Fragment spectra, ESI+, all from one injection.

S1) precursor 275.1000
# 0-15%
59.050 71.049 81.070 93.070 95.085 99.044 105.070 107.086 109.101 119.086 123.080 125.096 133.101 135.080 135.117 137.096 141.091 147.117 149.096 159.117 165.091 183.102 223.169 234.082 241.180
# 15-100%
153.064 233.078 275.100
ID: Small ions: 119.086 C9H11+, 109.101 C8H13+, 107.086 C8H11+. No confident formula. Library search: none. Observed at 150 s.

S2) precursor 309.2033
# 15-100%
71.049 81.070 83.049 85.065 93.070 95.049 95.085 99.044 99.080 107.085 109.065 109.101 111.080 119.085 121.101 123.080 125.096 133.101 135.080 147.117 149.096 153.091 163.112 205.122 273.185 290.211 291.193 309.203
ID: Precursor loses H2O to 291.193. Small ions: 107.085 C8H11+, 95.085 C7H11+, 81.070 C6H9+. Ranked ion formulas (unconfirmed): C16H30NaO4+, score 0.21. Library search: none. Observed at 171 s.

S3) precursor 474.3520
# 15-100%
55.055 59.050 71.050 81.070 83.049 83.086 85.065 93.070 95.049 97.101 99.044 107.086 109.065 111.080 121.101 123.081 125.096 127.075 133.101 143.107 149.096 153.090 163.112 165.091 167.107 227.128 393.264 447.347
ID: Small ions: 133.101 C10H13+, 107.086 C8H11+, 59.050 C3H7O+. No confident formula. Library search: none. Observed at 174 s.

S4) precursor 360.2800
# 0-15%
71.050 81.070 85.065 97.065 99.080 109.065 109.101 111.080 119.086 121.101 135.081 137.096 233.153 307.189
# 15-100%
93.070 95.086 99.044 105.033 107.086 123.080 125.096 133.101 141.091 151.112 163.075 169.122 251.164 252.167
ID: Small ions: 133.101 C10H13+, 95.086 C7H11+, 93.070 C7H9+. No confident formula. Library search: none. Observed at 176 s.

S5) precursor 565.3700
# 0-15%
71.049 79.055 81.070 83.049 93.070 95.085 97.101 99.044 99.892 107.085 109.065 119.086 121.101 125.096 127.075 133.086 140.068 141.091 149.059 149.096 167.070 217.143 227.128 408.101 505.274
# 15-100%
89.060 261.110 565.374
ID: Small ions: 107.085 C8H11+, 89.060 C4H9O2+, 81.070 C6H9+. Ranked ion formulas (unconfirmed): C30H54NaO8+, score 0.15. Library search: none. Observed at 182 s.

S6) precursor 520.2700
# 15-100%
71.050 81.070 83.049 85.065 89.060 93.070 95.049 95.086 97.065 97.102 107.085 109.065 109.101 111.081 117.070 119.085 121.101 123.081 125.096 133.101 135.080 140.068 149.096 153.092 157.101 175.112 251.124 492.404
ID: Small ions: 107.085 C8H11+, 95.086 C7H11+, 81.070 C6H9+. No confident formula. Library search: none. Observed at 185 s.

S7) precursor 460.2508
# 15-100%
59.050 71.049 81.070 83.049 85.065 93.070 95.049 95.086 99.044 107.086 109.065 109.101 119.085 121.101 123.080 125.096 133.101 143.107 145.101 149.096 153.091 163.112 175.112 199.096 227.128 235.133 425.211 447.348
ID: Tentative composition C22H38NO9+. Observed at 185 s.

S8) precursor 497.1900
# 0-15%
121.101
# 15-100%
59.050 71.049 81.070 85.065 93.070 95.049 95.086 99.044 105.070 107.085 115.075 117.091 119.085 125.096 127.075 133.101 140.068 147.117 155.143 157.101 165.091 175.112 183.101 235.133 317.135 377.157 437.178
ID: Small ions: 133.101 C10H13+, 95.086 C7H11+, 59.050 C3H7O+. No confident formula. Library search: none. Observed at 191 s.

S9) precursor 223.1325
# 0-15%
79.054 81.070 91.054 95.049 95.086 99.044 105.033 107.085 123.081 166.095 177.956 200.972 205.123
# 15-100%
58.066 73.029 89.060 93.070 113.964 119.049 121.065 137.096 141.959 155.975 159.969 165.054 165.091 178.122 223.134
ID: Likely formula C13H18O3 ([M+H]+, ion C13H19O3+). Observed at 191 s.

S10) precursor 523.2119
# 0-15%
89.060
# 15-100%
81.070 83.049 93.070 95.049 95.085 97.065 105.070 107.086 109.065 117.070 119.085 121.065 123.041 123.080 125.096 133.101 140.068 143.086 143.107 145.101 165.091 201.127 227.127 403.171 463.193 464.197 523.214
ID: Precursor loses C2H4O2 to 463.193. Likely formula C24H36O11 ([M+Na]+, ion C24H36NaO11+). This ion alone may not settle the call. Observed at 194 s.

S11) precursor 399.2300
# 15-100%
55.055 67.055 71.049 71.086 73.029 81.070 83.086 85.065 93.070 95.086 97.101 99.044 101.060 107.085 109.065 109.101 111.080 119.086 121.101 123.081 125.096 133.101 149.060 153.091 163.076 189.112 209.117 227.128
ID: Small ions: 109.101 C8H13+, 97.101 C7H13+, 67.055 C5H7+. Ranked ion formulas (unconfirmed): C20H35N2O4S+, score 0.15. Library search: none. Observed at 198 s.

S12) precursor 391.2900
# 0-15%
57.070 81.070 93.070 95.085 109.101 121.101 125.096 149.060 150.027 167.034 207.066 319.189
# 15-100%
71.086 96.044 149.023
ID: Small ions: 81.070 C6H9+, 71.086 C5H11+, 57.070 C4H9+. No confident formula. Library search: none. Observed at 198 s.

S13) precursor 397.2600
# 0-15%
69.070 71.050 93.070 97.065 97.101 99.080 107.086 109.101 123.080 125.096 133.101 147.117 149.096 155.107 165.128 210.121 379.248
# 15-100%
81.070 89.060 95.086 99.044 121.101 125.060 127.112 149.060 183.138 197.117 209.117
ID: Precursor loses H2O to 379.248. Likely formula C22H36O6 ([M+H]+, ion C22H37O6+). Observed at 203 s.

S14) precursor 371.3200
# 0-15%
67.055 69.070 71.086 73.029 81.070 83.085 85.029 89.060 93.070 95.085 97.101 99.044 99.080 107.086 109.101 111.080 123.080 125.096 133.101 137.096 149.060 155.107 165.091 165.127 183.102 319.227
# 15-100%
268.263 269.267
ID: Small ions: 95.085 C7H11+, 89.060 C4H9O2+, 81.070 C6H9+. No confident formula. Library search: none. Observed at 220 s.

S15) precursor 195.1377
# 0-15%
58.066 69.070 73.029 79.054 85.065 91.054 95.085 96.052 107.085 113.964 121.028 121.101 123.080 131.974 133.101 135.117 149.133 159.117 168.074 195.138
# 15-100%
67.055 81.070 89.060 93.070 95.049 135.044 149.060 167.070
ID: Precursor loses C2H4O2 to 135.117. Composition C12H19O2+; not identified further. Observed at 225 s.

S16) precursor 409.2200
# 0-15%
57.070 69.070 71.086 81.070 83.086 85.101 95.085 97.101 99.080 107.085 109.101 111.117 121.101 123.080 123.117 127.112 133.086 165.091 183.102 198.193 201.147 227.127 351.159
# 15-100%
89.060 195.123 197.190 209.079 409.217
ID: Small ions: 109.101 C8H13+, 97.101 C7H13+, 89.060 C4H9O2+. No confident formula. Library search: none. Observed at 225 s.

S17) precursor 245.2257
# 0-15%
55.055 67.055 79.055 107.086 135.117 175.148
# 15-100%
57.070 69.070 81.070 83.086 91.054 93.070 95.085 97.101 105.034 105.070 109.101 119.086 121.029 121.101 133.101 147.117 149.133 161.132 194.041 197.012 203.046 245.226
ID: Composition C18H29+; not identified further. Observed at 238 s.

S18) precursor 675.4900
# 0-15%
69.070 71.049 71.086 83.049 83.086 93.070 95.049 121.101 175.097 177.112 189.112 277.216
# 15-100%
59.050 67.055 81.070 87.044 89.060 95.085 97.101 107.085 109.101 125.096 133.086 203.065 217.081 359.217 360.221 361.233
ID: Small ions: 95.085 C7H11+, 89.060 C4H9O2+, 59.050 C3H7O+. No confident formula. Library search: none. Observed at 238 s.

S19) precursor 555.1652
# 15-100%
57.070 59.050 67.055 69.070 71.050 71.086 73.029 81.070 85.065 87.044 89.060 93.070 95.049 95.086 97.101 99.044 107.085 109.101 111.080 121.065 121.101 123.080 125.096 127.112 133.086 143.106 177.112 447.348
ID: Small ions: 89.060 C4H9O2+, 71.086 C5H11+, 59.050 C3H7O+. Ranked ion formulas (unconfirmed): C32H27O9+, score 0.20. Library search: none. Observed at 246 s.

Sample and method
Organism: Homo sapiens
Instrument: Q Exactive
Time: day 7
Extract: ethanol-water (9:1)
Method: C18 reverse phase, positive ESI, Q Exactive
Material: oral cavity swab
Repository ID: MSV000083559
